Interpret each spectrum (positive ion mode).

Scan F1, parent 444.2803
**VERY STRONG** 87.0436 [C4H7O2+] 131.0697 [C6H11O3+]
**STRONG** 89.0592 [C4H9O2+] 133.0854 [C6H13O3+] 219.1221 [C10H19O5+] 239.1488 [C10H23O6+] 307.1745
**MEDIUM** 86.0958 99.0432 [C5H7O2+] 113.0593 [C6H9O2+] 157.0850 [C8H13O3+] 161.0917 175.0960 [C8H15O4+] 177.1118 [C8H17O4+] 201.1108 [C10H17O4+] 226.1787 [C13H24NO2+] 283.1742 [C12H27O7+] 335.1085 363.1029 391.0966 426.1667 426.2490
**WEAK** 363.1396 381.1506 398.1293 409.1418 426.2027 427.1445
C19H42NO10+; most likely C19H38O10 as [M+NH4]+. No structure assigned. Confidence 0.89. Observed at 188 s.

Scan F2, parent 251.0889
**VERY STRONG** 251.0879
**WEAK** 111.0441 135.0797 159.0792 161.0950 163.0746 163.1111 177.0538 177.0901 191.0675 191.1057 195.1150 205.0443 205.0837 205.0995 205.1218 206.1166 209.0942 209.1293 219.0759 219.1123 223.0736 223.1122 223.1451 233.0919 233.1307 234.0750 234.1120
Best ion formula, uncertain: C11H16NaO5+. This ion alone may not settle the call. Observed at 189 s.

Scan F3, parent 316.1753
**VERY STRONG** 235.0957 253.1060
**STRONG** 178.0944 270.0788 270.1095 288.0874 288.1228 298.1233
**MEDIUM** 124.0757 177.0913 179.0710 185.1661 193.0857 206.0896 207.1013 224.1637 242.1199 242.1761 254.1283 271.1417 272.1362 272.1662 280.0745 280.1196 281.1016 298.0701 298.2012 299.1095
Best ion formula, uncertain: C15H26NO6+. Observed at 196 s.

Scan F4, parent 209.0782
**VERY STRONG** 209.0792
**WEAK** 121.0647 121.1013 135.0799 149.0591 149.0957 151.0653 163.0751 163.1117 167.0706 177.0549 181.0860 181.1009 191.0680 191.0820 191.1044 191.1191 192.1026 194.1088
Precursor loses H2O to 191.0680. Observed at 203 s.

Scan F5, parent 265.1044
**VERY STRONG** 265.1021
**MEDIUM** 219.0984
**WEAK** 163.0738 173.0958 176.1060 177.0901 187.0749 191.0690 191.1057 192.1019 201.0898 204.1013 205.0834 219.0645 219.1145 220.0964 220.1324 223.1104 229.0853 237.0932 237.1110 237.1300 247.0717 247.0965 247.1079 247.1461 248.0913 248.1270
Best ion formula, uncertain: C12H18NaO5+. This ion alone may not settle the call. Observed at 205 s.

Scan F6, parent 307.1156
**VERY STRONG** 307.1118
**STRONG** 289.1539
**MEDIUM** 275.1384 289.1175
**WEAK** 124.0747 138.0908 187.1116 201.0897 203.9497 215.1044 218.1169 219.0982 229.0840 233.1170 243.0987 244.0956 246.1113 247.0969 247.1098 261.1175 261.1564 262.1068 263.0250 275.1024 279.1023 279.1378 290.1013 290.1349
Reads as calcium adduct ion (CaC14H23N2OS+). Confidence 0.52. Observed at 210 s.

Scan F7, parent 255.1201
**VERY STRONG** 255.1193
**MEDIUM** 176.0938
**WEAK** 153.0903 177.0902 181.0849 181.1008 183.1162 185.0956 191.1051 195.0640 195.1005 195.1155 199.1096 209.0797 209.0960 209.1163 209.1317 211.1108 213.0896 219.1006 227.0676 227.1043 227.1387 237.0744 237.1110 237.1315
Best ion formula, uncertain: C11H20NaO5+. The call may need more than this one scan. Observed at 213 s.

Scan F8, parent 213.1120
**VERY STRONG** 213.1110 [precursor]
**MEDIUM** 83.0851 [C6H11+] 111.0799 [C7H11O+] 157.0855 [C8H13O3+ (loss of C3H4O)] 175.0960 [C8H15O4+ (loss of C3H2)] 185.0710 185.0948 195.1009 [C11H15O3+ (loss of H2O)]
**WEAK** 121.0640 [C8H9O+ (loss of C3H8O3)] 129.0909 [C7H13O2+ (loss of C4H4O2)] 135.0794 [C9H11O+ (loss of C2H6O3)] 139.0742 [C8H11O2+ (loss of C3H6O2)] 153.0534 [C8H9O3+ (loss of C3H8O)] 153.0903 [C9H13O2+ (loss of C2H4O2)] 157.0993 163.0744 [C10H11O2+ (loss of CH6O2)] 167.0698 [C9H11O3+ (loss of C2H6O)] 167.0850 169.1002 171.0797 171.1164 177.0900 [C11H13O2+ (loss of 2 H2O)] 185.0585 185.1316 195.0491 195.0801 195.1170 198.1029
C11H17O4+; most likely C11H16O4 as [M+H]+. No structure assigned. Confidence 0.71. Observed at 219 s.

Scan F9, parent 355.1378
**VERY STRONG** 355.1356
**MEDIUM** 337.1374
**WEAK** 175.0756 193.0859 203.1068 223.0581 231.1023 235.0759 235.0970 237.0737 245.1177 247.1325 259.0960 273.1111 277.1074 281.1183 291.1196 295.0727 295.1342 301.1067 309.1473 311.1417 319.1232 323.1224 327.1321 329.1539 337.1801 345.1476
Precursor loses CH2O2 + H2O to 291.1196. Observed at 224 s.

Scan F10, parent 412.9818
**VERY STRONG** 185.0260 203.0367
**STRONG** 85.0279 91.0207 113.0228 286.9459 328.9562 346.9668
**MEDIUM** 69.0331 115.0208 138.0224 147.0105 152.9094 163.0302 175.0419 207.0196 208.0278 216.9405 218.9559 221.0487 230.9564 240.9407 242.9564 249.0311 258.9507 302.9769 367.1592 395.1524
Reads as metal adduct ion. Confidence 0.55. Observed at 227 s.

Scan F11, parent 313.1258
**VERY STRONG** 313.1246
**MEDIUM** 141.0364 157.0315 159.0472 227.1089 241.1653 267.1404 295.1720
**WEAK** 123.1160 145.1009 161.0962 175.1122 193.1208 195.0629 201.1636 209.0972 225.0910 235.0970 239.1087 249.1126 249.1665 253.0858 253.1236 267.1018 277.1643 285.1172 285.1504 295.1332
Best ion formula, uncertain: C13H22NaO7+. This ion alone may not settle the call. Observed at 227 s.

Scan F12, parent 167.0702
**VERY STRONG** 139.0749 [C8H11O2+ (loss of CO)] 167.0703 [precursor]
**MEDIUM** 107.0486 [C7H7O+ (loss of C2H4O2)]
**WEAK** 95.0486 109.0643 121.0643 [C8H9O+ (loss of CH2O2)] 125.0593 129.0542 143.0698 149.0594
The ion is C9H11O3+. This scan alone may not settle the call. Confidence 0.98. Observed at 234 s.

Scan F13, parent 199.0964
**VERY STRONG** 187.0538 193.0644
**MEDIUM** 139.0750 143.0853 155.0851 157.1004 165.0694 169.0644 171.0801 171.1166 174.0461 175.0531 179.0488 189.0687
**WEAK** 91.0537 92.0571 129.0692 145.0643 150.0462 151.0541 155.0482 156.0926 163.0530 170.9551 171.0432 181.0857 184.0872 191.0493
The ion is C10H15O4+. This scan alone may not settle the call. Observed at 234 s.

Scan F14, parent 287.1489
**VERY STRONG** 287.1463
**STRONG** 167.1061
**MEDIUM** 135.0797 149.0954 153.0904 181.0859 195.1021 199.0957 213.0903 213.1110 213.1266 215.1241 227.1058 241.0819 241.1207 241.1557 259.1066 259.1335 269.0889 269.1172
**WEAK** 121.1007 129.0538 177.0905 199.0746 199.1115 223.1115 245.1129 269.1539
Best ion formula, uncertain: C14H23O6+. The call may need more than this one scan. Observed at 247 s.

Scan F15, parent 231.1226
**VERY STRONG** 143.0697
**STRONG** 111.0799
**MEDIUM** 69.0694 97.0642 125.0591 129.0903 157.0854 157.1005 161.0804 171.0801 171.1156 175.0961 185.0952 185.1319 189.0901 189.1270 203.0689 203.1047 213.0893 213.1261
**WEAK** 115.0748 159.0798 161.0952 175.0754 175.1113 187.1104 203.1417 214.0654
Formula candidates: C11H19O5+ (55% of fragment height). Top candidate: [M+H]+ of C11H18O5. Assuming C11H19O5+: assigned ions: 175.0961 C8H15O4+, 161.0804 C7H13O4+, 157.0854 C8H13O3+, 143.0697 C7H11O3+, 129.0903 C7H13O2+, 125.0591 C7H9O2+, 115.0748 C6H11O2+, 111.0799 C7H11O+, 97.0642 C6H9O+, 69.0694 C5H9+. Observed at 248 s.

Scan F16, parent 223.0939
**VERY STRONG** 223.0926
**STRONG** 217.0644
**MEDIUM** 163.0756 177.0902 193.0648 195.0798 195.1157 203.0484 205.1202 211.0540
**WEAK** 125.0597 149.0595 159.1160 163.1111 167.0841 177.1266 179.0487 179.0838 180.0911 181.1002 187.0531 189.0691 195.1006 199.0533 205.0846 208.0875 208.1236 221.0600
Low-mass fragments fit 163.1111 C11H15O+. Observed at 259 s.

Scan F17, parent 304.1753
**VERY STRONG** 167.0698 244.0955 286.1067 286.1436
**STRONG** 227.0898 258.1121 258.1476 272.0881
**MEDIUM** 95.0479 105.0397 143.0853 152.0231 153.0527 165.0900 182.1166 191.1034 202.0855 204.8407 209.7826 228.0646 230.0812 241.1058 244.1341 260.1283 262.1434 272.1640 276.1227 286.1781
Best ion formula, uncertain: C14H26NO6+. This ion alone may not settle the call. Observed at 274 s.

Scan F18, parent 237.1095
**VERY STRONG** 237.1102 [precursor]
**MEDIUM** 191.1063 [C12H15O2+ (loss of CH2O2)] 219.1008 [C13H15O3+ (loss of H2O)]
**WEAK** 121.0643 [C8H9O+] 135.0800 [C9H11O+] 143.0692 [C7H11O3+ (loss of C6H6O)] 145.1006 [C11H13+ (loss of C2H4O4)] 149.0955 [C10H13O+ (loss of C3H4O3)] 153.0517 163.0753 [C10H11O2+ (loss of C3H6O2)] 163.1110 [C11H15O+ (loss of C2H2O3)] 173.0960 [C12H13O+ (loss of CH2O2 + H2O)] 173.1321 175.0749 [C11H11O2+ (loss of C2H6O2)] 175.1115 [C12H15O+ (loss of CH2O3)] 177.0541 [C10H9O3+ (loss of C3H8O)] 177.0906 [C11H13O2+ (loss of C2H4O2)] 181.1013 191.0702 [C11H11O3+ (loss of C2H6O)] 191.1423 195.1160 201.0901 [C13H13O2+ (loss of 2 H2O)] 201.1263 205.0858 [C12H13O3+ (loss of CH4O)] 209.0959 209.1168 [C12H17O3+ (loss of CO)] 209.1323 219.1360
Best ion formula, uncertain: C13H17O4+. Confidence 0.68. Observed at 294 s.

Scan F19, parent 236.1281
**VERY STRONG** 236.1275 [precursor]
**WEAK** 97.0643 [C6H9O+] 134.0957 [C9H12N+] 162.0909 [C10H12NO+ (loss of C3H6O2)] 162.1270 [C11H16N+ (loss of C2H2O3)] 190.1220 [C12H16NO+ (loss of CH2O2)] 191.1298 [C12H17NO+•] 192.0568 192.1377 [C12H18NO+ (loss of CO2)] 216.0565 218.1155 220.0513 224.0615
C13H18NO3+; most likely C13H17NO3 as [M+H]+. No structure assigned. Confidence 0.75. Observed at 296 s.

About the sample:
Source given for the study: environmental samples
MS platform: LTQ Orbitrap Elite
Study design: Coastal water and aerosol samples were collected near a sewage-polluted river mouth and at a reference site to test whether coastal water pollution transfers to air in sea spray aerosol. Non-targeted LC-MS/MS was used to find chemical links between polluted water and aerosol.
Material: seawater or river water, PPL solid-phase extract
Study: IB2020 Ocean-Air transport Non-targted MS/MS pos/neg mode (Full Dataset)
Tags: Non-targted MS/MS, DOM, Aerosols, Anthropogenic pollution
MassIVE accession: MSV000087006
